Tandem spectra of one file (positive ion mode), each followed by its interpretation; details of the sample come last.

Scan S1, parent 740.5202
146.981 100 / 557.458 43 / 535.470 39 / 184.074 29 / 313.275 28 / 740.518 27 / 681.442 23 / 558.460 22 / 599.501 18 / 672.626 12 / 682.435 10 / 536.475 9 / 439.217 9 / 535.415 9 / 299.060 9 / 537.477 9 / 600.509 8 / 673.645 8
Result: The ion is C41H75NO8P+. This scan alone may not settle the call. Estimated probability 0.96. RT = 10.0 min.
Peaks:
  313.275 C19H37O3+
  535.470 C34H63O4+
  557.458 C36H61O4+
  558.460 C32H65NO4P+
  599.501 C39H67O4+
  600.509 C35H71NO4P+
  681.442 C38H66O8P+ loss of C3H9N
  740.518 precursor

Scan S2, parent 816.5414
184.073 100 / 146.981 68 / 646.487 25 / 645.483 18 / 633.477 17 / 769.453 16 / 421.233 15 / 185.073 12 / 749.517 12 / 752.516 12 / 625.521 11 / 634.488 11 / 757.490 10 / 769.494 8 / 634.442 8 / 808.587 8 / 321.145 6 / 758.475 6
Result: Best ion formula, uncertain: C45H80NNaO8P+. This ion alone may not settle the call. Estimated probability 0.63. RT = 10.5 min.
Peaks:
  758.475 C41H70NNaO8P+ loss of C4H10

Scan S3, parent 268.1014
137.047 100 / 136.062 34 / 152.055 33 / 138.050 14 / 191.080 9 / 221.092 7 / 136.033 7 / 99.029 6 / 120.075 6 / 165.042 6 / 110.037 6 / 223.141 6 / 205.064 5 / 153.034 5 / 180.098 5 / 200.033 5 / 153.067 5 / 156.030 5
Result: Likely Adenosine, Nc1ncnc2c1ncn2C1OC(CO)C(O)C1O (C10H13N5O4, [M+H]+). Class: Purine nucleosides. Estimated probability 0.82. RT = 0.8 min.
Candidates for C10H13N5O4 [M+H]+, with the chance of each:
  82% Adenosine, Nc1ncnc2c1ncn2C1OC(CO)C(O)C1O
  18% other
Peaks:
  136.062 C5H6N5+ protonated adenine
  152.055 C5H6N5O+
  153.067 C7H9N2O2+

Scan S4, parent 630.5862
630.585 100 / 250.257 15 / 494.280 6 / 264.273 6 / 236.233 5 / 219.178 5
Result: Best ion formula, uncertain: C41H76NO3+. This scan alone may not settle the call. RT = 11.1 min

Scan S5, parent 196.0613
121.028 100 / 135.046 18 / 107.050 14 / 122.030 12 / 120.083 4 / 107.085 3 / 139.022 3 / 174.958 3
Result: Best ion formula, uncertain: C9H10NO4+. This scan alone may not settle the call. Estimated probability 0.76. RT = 2.6 min.
Peaks:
  107.050 C7H7O+ loss of C2H3NO3
  121.028 C7H5O2+ loss of C2H5NO2

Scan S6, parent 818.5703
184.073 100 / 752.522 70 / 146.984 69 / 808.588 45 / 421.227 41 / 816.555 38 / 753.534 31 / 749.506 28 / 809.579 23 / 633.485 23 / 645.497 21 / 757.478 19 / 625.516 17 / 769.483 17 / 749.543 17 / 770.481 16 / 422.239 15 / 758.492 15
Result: Best ion formula, uncertain: C47H81NO8P+. This scan alone may not settle the call. Estimated probability 0.63. RT = 10.4 min.
Peaks:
  184.073 C5H15NO4P+
  645.497 C40H70O4P+
  749.506 C43H74O8P+ loss of C4H7N
  749.543 C44H78O7P+ loss of C3H3NO
  752.522 C42H75NO8P+ loss of C5H6

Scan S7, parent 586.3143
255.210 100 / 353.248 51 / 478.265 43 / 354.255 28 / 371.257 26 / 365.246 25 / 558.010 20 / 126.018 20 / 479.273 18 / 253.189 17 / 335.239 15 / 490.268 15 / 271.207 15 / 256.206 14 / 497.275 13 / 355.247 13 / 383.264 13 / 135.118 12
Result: Small ions: 135.118 C10H15+. RT = 3.9 min

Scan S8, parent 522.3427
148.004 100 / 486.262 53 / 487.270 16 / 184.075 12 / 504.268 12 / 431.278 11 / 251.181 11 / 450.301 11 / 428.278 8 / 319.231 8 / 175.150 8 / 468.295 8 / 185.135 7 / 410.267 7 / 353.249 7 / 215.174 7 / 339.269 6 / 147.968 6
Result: Neutral losses: C3H9NO2 to 431.278. RT = 4.9 min

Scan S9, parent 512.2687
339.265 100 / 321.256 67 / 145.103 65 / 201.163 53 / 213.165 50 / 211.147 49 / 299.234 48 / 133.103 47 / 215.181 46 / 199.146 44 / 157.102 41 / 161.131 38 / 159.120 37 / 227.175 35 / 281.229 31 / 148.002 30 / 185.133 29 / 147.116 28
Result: Best ion formula, uncertain: C26H42NO7S+. Estimated probability 0.67. RT = 4.7 min.
Candidates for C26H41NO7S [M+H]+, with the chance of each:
  13% CC(CCC(=O)NCC(=O)O)C1CCC2C3CC=C4CC(OS(=O)(=O)O)CCC4(C)C3CCC12C
  87% other
Peaks:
  145.103 C8H17S+
  147.116 C11H15+
  157.102 C12H13+
  159.120 C9H19S+
  161.131 C12H17+
  185.133 C14H17+
  199.146 C15H19+
  201.163 C15H21+
  211.147 C16H19+
  281.229 C18H33S+
  299.234 C21H31O+
  321.256 C24H33+
  339.265 C24H35O+

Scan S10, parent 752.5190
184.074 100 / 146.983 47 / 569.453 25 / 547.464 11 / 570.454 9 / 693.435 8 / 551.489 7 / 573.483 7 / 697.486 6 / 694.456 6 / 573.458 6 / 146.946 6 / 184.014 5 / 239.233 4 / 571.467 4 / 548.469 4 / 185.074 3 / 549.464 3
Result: Best ion formula, uncertain: C42H75NO8P+. Estimated probability 0.50. RT = 11.5 min.
Peaks:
  146.946 C3O5P+
  184.014 C7H7NO3P+

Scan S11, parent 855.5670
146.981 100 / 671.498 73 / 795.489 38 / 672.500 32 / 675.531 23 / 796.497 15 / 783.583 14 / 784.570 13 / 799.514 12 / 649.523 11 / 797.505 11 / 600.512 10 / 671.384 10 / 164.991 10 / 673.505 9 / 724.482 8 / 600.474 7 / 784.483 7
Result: Probably PC 40:7, C48H82NO8P, as [M+Na]+. What was isolated is the M+1 isotope of that ion. Estimated probability 0.82. RT = 10.5 min

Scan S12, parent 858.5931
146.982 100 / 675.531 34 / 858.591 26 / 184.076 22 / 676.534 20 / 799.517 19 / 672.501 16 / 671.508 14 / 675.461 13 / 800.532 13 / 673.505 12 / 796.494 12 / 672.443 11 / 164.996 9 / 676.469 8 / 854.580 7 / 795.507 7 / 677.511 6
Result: Best ion formula, uncertain: C48H86NNaO8P+. Estimated probability 0.56. RT = 10.7 min.
Peaks:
  184.076 C12H10NO+
  799.517 C45H77NaO8P+ loss of C3H9N
  858.591 precursor

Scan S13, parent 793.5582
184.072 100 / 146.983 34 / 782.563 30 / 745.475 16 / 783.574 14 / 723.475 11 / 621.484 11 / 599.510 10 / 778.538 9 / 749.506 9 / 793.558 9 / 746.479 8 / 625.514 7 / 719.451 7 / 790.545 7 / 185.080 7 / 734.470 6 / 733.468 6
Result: Best ion formula, uncertain: C45H79NO8P+. RT = 11.4 min

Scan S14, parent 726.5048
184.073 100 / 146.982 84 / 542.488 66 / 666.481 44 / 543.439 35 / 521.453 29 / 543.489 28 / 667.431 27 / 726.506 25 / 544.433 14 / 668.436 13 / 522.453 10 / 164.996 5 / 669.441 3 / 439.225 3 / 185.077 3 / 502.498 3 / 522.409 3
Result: Best ion formula, uncertain: C38H74NNaO8P+. This scan alone may not settle the call. Estimated probability 0.72. RT = 8.6 min.
Peaks:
  544.433 C32H59NNaO4+
  666.481 C36H70NNaO6P+ loss of C2H4O2
  667.431 C35H65NaO8P+ loss of C3H9N
  726.506 precursor

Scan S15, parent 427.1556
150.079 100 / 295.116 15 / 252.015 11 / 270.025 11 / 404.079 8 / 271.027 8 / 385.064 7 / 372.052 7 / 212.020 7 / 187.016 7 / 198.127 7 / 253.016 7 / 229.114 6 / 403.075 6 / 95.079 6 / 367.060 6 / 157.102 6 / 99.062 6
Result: C16H23N6O8+; most likely C16H22N6O8 as [M+H]+. No structure assigned. Class: Purine nucleosides. This scan alone may not settle the call. Estimated probability 0.80. RT = 2.7 min.
Candidates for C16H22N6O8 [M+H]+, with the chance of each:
  36% CC(O)C(NC(=O)N(C)c1ncnc2c1ncn2C1OC(CO)C(O)C1O)C(=O)O
  64% other
Peaks:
  157.102 C12H13+
  229.114 C5H17N4O6+
  252.015 C10H6NO7+
  270.025 C10H8NO8+
  295.116 C11H15N6O4+

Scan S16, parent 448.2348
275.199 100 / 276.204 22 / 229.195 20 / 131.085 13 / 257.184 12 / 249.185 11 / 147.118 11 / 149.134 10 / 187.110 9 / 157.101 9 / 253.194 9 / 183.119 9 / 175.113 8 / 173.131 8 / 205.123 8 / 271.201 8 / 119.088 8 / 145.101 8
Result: Small ions: 157.101 C12H13+. RT = 3.6 min

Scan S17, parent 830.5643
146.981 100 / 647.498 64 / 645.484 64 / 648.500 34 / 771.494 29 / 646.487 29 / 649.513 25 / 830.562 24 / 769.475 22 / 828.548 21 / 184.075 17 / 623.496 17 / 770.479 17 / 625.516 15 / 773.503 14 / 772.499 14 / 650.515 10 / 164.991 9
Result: Best ion formula, uncertain: C46H82NNaO8P+. Class: Glycerophospholipids. Estimated probability 0.63. RT = 12.1 min.
Peaks:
  164.991 C2H7NaO5P+
  771.494 C43H73NaO8P+ loss of C3H9N
  773.503 C43H75NaO8P+ loss of C3H7N
  830.562 precursor

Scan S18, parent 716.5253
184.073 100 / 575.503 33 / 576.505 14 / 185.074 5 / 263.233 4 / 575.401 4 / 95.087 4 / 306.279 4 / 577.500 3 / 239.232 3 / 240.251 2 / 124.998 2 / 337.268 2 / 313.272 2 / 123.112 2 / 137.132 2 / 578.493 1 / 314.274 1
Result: Best ion formula, uncertain: C39H75NO8P+. This scan alone may not settle the call. Estimated probability 0.82. RT = 7.0 min.
Peaks:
  95.087 C7H11+
  184.073 C5H15NO4P+
  575.401 C31H60O7P+
  575.503 C37H67O4+

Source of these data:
Source given for the study: animalia
Mass spectrometer: maXis
Preparation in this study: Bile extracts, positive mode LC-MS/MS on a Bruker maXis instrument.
Method: positive mode LC-MS/MS, maXis
Material: bile
Dataset: Bile Extracts from over 1600 animals Positive mode
